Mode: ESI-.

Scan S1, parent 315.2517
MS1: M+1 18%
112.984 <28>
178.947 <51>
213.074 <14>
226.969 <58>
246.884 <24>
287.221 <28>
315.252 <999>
The ion is C18H35O4-. This scan alone may not settle the call. Observed at 0.2 min. Energy setting: 25.

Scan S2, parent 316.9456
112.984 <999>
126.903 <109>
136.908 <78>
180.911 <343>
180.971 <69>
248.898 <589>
Likely inorganic or metal-containing ion. (p = 0.80) The spectrum may be mixed. Observed at 0.2 min. Energy setting: 25.

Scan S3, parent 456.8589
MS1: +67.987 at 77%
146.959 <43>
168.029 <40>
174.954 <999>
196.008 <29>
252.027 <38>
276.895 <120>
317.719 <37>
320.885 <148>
Likely inorganic or metal-containing ion. (p = 0.80). Observed at 0.2 min. Energy setting: 25.

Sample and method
Organism or sample type: Mus musculus
Instrument: Thermo Q Exactive Plus Orbitrap
Preparation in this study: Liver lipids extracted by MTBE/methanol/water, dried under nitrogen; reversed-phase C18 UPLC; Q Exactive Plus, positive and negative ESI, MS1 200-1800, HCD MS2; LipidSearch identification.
Material: liver
Time: 16 weeks
Treatment: high-fat diet
Genotype: LBP overexpression knock-in (LBP KI/KI)
Method: negative mode, reversed phase C18
Study: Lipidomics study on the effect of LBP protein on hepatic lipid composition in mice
